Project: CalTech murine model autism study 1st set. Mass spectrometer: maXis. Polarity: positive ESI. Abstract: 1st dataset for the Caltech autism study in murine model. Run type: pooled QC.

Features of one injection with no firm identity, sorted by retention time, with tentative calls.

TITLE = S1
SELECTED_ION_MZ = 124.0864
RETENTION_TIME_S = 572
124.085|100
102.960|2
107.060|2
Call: Best ion formula, uncertain: C6H10N3+. A better scan would help confirm this.

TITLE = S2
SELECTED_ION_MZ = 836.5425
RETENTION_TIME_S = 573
651.536|100
577.521|95
652.541|63 C39H75NO4P+ (C7H4O6 lost)
836.542|62 C46H79NO10P+ (precursor)
655.564|44 C43H75O4+ (C3H4NO6P lost)
184.072|35 C5H15NO4P+
578.516|28
653.545|22
575.508|19
208.000|18 C5H7NO6P+
654.611|15
748.495|14
649.528|13 C40H74O4P+ (C6H5NO6 lost)
747.530|12 C44H76O7P+ (C2H3NO3 lost)
201.160|12
146.984|11 C4H4O4P+
579.527|11
112.023|11 CH6NO5+
Call: Ion formula C46H79NO10P+; adduct and structure open. Class: Glycerophospholipids.

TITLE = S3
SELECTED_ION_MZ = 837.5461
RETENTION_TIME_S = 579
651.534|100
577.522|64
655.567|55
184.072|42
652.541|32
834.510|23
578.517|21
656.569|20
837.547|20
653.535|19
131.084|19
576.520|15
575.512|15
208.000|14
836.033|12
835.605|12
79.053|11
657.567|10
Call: Probably PS 40:6, C46H78NO10P, as [M+H]+. What was isolated is the M+1 isotope of that ion.

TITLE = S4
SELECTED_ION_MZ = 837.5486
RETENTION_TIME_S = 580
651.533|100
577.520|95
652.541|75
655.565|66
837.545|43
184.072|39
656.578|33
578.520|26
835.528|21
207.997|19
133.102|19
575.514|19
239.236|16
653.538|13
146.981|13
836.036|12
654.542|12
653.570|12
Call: Probably PS 40:6, C46H78NO10P, as [M+H]+. What was isolated is the M+1 isotope of that ion.

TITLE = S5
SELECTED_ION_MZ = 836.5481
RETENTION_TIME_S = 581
651.534|100
652.541|98 C39H75NO4P+ (C7H4O6 lost)
577.523|50 C40H67NO+•
655.568|47 C43H75O4+ (C3H4NO6P lost)
836.537|37 C46H79NO10P+ (precursor)
184.072|35 C5H15NO4P+
578.526|33
834.527|32
575.503|20 C37H67O4+
833.712|19
653.542|18
208.000|15 C5H7NO6P+
656.569|15
654.550|14
834.630|12
833.647|12
121.101|11 C9H13+
579.536|11
Call: Likely formula C46H78NO10P ([M+H]+, ion C46H79NO10P+). Class: Glycerophospholipids. A better scan would help confirm this.

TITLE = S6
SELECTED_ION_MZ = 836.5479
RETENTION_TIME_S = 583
651.533|100
577.518|88 C37H69O4+
652.542|63 C39H75NO4P+ (C7H4O6 lost)
184.074|62 C12H10NO+
655.570|44
836.540|37 C46H79NO10P+ (precursor)
653.557|26
834.600|21
385.270|20
578.515|20 C36H68NO4+
834.527|19
656.565|19
576.493|17
117.071|14 C9H9+
577.469|13
652.445|12
653.616|12
207.999|11 C5H7NO6P+
Call: Probably PS 40:6, C46H78NO10P, as [M+H]+. A better scan would help confirm this.

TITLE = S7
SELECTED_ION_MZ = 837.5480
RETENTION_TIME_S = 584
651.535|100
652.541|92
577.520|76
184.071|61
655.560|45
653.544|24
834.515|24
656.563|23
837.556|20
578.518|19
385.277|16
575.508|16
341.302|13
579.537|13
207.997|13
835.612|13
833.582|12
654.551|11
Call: Best ion formula, uncertain: C46H79NO10P+. Class: Glycerophospholipids. What was isolated is the M+1 isotope of that ion.

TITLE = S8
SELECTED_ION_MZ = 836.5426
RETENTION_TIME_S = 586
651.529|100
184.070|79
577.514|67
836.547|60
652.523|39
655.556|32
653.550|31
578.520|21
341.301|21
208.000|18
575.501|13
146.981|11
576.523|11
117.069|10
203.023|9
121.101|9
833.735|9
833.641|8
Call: Best ion formula, uncertain: C46H79NO10P+.

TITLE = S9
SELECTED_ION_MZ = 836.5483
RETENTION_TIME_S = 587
651.536|100
577.519|69 C37H69O4+
184.073|56 C5H15NO4P+
652.541|54 C39H75NO4P+ (C7H4O6 lost)
655.571|27
578.519|27
836.543|25 C46H79NO10P+ (precursor)
834.546|23
654.544|20
653.544|20
341.302|15 C21H41O3+
656.576|13
208.000|12 C5H7NO6P+
579.537|12
155.089|12
135.115|11
833.595|11
117.067|10
Call: Best ion formula, uncertain: C46H79NO10P+. Class: Glycerophospholipids. A better scan would help confirm this.

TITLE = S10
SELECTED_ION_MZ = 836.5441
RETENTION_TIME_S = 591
651.538|100
577.518|53 C37H69O4+
184.072|52 C5H15NO4P+
652.530|43
836.544|38 C46H79NO10P+ (precursor)
578.518|33
655.566|31 C43H75O4+ (C3H4NO6P lost)
834.518|17
653.540|15
656.571|14
95.086|13 C7H11+
341.307|12 C24H39N+•
86.097|11 C5H12N+
146.979|11 C3HNO6+•
207.995|11
778.600|11
465.228|11 C24H36NO6P+•
747.503|10
Call: Ion formula C46H79NO10P+; adduct and structure open. Class: Glycerophospholipids.

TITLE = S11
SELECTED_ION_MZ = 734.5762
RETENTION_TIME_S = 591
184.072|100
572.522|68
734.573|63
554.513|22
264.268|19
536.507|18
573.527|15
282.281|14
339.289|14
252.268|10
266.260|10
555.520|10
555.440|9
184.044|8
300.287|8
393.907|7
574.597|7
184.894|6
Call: Losses from the precursor: C6H10O5 to 572.522, C6H12O6 to 554.513. Formula: undetermined. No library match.

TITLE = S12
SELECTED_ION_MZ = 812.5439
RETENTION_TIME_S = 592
184.072|100 C5H15NO4P+
207.997|15
812.541|14 C44H79NO10P+ (precursor)
810.614|13
629.545|11 C41H73O4+ (C3H6NO6P lost)
627.536|10 C41H71O4+ (C3H8NO6P lost)
630.550|6
628.522|6
125.000|4 C2H6O4P+
185.079|4
549.487|4
808.580|4
809.578|3
551.507|3
605.568|3
810.516|2
809.673|2
606.547|2
Call: Likely formula C44H78NO10P ([M+H]+, ion C44H79NO10P+). Class: Glycerophospholipids.

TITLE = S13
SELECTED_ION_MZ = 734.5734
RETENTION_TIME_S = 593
184.072|100 C5H15NO4P+
734.574|36 C40H81NO8P+ (precursor)
572.524|8 C34H70NO5+ (C6H11O3P lost)
185.074|6
573.526|5
213.010|5
495.304|4 C24H48O8P+
695.000|4
419.270|4
732.602|4
732.560|3
342.268|3
436.708|3
264.269|3
554.469|3
283.281|3
616.661|3
648.690|3
Call: Best ion formula, uncertain: C40H81NO8P+. Class: Glycerophospholipids.

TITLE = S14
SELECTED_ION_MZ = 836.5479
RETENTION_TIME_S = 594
651.534|100
184.072|82 C5H15NO4P+
577.518|76 C37H69O4+
652.539|41
653.543|31
578.516|30
655.567|28 C43H75O4+ (C3H4NO6P lost)
398.266|17
207.997|17
575.504|14
654.554|14
135.117|13 C10H15+
834.579|13
834.700|12
119.088|10
833.593|9
747.475|9 C46H68O6P+ (H11NO4 lost)
577.459|9
Call: Likely formula C46H78NO10P ([M+H]+, ion C46H79NO10P+). Class: Glycerophospholipids. A better scan would help confirm this.

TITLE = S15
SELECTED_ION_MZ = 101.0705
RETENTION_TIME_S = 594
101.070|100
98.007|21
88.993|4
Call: Ion formula C4H9N2O+; adduct and structure open. A better scan would help confirm this.

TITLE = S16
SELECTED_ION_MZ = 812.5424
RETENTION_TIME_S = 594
184.073|100 C5H15NO4P+
629.549|17 C41H73O4+ (C3H6NO6P lost)
207.999|11 C5H7NO6P+
812.538|10 C44H79NO10P+ (precursor)
810.607|8
627.530|8 C41H71O4+ (C3H8NO6P lost)
605.552|6
185.077|6
630.566|4
626.517|3
625.517|3
628.525|3
341.298|3
606.555|2
808.618|2
86.094|2
Call: Probably PS 38:4, C44H78NO10P, as [M+H]+.

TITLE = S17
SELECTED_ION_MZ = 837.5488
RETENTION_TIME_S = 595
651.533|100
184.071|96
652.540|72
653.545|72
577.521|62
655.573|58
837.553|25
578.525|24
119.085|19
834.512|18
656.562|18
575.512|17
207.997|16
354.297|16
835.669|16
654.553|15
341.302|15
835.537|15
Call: Probably PS 40:6, C46H78NO10P, as [M+H]+. What was isolated is the M+1 isotope of that ion.

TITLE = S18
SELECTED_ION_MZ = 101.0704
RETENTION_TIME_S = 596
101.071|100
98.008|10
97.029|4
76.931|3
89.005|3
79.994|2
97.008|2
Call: Best ion formula, uncertain: C4H9N2O+. A better scan would help confirm this.

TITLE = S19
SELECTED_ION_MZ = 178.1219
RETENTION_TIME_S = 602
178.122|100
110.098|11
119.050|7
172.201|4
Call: Ion formula C11H16NO+; adduct and structure open. A better scan would help confirm this.

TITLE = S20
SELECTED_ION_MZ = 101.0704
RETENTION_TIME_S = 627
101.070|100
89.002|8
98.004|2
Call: Best ion formula, uncertain: C4H9N2O+. A better scan would help confirm this.

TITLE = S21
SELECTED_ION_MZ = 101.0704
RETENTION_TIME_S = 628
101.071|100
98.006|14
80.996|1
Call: Best ion formula, uncertain: C4H9N2O+. A better scan would help confirm this.

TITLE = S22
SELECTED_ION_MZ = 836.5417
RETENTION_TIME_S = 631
651.531|100
652.538|82
836.540|53 C46H79NO10P+ (precursor)
577.517|49 C37H69O4+
184.073|40 C5H15NO4P+
653.549|31 C43H73O4+ (C3H6NO6P lost)
655.566|31 C43H75O4+ (C3H4NO6P lost)
207.998|24
834.524|23
575.504|22 C37H67O4+
578.529|18
833.608|12
398.272|10
656.568|9
654.527|9
283.023|8
314.277|7
119.085|7 C9H11+
Call: Ion formula C46H79NO10P+; adduct and structure open. Class: Glycerophospholipids.

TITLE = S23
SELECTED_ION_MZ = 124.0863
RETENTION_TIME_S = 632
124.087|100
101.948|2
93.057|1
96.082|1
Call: Best ion formula, uncertain: C6H10N3+. A better scan would help confirm this.

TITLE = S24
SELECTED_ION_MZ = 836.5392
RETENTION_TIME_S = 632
651.529|100
836.542|95 C46H79NO10P+ (precursor)
652.542|62 C39H75NO4P+ (C7H4O6 lost)
577.518|61 C37H69O4+
184.073|50 C5H15NO4P+
653.547|44 C43H73O4+ (C3H6NO6P lost)
655.569|32
834.518|29
578.523|22
833.581|12
747.490|12 C43H72O8P+ (C3H7NO2 lost)
654.549|10
575.505|10
121.097|10
832.678|9
339.298|8
341.300|8
652.477|7
Call: Ion formula C46H79NO10P+; adduct and structure open. Class: Glycerophospholipids.

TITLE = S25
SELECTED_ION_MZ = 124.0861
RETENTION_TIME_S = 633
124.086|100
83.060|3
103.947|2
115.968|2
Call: Ion formula C6H10N3+; adduct and structure open. A better scan would help confirm this.
